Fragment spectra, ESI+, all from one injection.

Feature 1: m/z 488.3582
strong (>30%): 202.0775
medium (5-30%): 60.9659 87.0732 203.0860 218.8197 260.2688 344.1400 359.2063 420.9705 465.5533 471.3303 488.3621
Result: Tentative composition C26H50NO7+. A better scan would help confirm this. Retention time: 3.5 min. CE 21.

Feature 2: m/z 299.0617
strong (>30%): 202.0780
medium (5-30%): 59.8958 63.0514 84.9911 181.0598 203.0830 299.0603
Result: Candidate ion formulas, none certain: C12H16N2O3PS+ (score 0.12, explains 50%). Retention time: 3.5 min. CE 21.

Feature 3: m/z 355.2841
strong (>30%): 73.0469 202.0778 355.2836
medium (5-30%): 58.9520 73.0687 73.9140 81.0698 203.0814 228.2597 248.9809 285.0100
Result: Likely siloxane background ion. A better scan would help confirm this. The spectrum may be mixed. Retention time: 3.5 min. CE 21.

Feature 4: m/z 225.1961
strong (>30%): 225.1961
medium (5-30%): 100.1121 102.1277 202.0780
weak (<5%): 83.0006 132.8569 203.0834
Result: Tentative composition C13H25N2O+. Retention time: 3.6 min. CE 21.

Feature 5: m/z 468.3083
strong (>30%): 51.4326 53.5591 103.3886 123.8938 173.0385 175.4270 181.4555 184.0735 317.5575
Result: The ion is C22H47NO7P+. Some main peaks are unassigned, so the spectrum may be mixed. Retention time: 3.6 min. CE 21.

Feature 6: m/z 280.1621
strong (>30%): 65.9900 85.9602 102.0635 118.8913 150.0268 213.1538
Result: The ion is C16H23O4+. What was isolated is the M+1 isotope of that ion. Retention time: 3.6 min. CE 21.

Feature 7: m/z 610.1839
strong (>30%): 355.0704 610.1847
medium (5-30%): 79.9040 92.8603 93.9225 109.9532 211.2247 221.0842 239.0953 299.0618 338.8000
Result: Likely siloxane background ion. A better scan would help confirm this. Retention time: 3.6 min. CE 21.

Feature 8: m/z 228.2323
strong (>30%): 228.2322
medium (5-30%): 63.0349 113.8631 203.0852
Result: Tentative composition C14H30NO+. Retention time: 3.6 min. CE 21.

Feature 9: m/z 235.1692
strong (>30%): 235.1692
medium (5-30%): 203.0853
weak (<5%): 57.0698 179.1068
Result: C15H23O2+; most likely C15H22O2 as [M+H]+. No structure assigned. Retention time: 3.7 min. CE 21.

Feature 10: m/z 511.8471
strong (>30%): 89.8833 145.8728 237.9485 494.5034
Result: Likely inorganic or metal-containing ion. Retention time: 3.7 min. CE 21.

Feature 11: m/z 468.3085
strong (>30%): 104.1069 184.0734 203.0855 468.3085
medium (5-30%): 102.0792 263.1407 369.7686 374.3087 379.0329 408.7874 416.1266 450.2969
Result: The ion is C22H47NO7P+. The spectrum may be mixed. Retention time: 3.8 min. CE 21.

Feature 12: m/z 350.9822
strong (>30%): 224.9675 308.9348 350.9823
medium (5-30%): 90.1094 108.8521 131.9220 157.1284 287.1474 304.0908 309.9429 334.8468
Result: Likely inorganic or metal-containing ion. Retention time: 3.8 min. CE 21.

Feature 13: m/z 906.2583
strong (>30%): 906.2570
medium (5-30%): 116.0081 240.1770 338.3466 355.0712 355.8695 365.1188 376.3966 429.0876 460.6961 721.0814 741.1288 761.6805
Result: Likely siloxane background ion. A better scan would help confirm this. Retention time: 3.8 min. CE 21.

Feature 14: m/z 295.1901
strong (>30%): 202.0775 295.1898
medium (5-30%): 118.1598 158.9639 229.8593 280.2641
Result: Tentative composition C17H27O4+. This ion alone may not settle the call. Some main peaks are unassigned, so the spectrum may be mixed. Retention time: 3.8 min. CE 21.

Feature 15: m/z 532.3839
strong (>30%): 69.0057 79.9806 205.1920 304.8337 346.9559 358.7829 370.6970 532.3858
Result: The ion is C28H54NO8+. A better scan would help confirm this. Some main peaks are unassigned, so the spectrum may be mixed. Retention time: 3.8 min. CE 21.

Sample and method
Organism: Homo sapiens; human cytomegalovirus
Mass spectrometer: Thermo Orbitrap Exploris 240
Sample metadata: treatment: HCMV infection with phosphonoacetic acid; material: cultured primary fibroblast cells; time: 72 hours post infection; method: positive mode, reversed phase C18; dose: 100 ug/mL; strain: primary human foreskin fibroblasts (HFF)
Data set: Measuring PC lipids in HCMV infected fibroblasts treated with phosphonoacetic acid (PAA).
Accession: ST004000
